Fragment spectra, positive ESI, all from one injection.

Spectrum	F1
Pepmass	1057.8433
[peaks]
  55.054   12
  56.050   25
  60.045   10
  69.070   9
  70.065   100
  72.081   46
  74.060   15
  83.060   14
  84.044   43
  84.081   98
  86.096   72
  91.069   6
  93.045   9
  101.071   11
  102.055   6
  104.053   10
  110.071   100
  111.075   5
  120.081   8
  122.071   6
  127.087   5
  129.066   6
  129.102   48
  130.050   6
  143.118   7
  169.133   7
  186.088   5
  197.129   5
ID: Small ions: 169.133 C9H17N2O+, 143.118 C7H15N2O+, 130.050 C5H8NO3+, 129.066 C5H9N2O2+, 127.087 C6H11N2O+, 122.071 C6H8N3+, 110.071 C5H8N3+, 102.055 C4H8NO2+, 101.071 C4H9N2O+, 93.045 C5H5N2+, 86.096 C5H12N+, 84.081 C5H10N+, 84.044 C4H6NO+, 83.060 C4H7N2+, 74.060 C3H8NO+, 72.081 C4H10N+, 70.065 C4H8N+, 69.070 C5H9+, 60.045 C2H6NO+, 56.050 C3H6N+, 55.054 C4H7+. Retention time: 253 s.

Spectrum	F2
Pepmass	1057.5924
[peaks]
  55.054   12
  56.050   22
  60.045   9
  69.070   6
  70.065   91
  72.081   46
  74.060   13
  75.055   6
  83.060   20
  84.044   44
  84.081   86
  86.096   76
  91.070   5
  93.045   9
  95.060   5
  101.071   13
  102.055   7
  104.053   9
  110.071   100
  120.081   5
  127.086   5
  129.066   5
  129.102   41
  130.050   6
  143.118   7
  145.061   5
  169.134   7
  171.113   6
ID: Small ions: 171.113 C8H15N2O2+, 169.134 C9H17N2O+, 143.118 C7H15N2O+, 130.050 C5H8NO3+, 110.071 C5H8N3+, 102.055 C4H8NO2+, 101.071 C4H9N2O+, 95.060 C5H7N2+, 93.045 C5H5N2+, 86.096 C5H12N+, 84.081 C5H10N+, 84.044 C4H6NO+, 83.060 C4H7N2+, 75.055 C2H7N2O+, 74.060 C3H8NO+, 72.081 C4H10N+, 70.065 C4H8N+, 69.070 C5H9+, 60.045 C2H6NO+, 56.050 C3H6N+, 55.054 C4H7+. Retention time: 253 s.

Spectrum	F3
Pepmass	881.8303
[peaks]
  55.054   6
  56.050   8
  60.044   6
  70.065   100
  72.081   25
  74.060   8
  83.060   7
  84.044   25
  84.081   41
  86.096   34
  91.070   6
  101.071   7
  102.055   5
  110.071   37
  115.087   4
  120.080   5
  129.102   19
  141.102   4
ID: Small ions: 110.071 C5H8N3+, 101.071 C4H9N2O+, 86.096 C5H12N+, 84.081 C5H10N+, 84.044 C4H6NO+, 83.060 C4H7N2+, 74.060 C3H8NO+, 72.081 C4H10N+, 70.065 C4H8N+, 60.044 C2H6NO+, 56.050 C3H6N+, 55.054 C4H7+. Retention time: 254 s.

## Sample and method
Organism or sample type: Mus musculus
Instrument: Q Exactive
Preparation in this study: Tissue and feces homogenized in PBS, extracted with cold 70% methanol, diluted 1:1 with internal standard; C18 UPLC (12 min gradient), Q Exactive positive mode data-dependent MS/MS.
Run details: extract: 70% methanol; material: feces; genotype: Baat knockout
Dataset: BAAT knockout mouse metabolome
Accession: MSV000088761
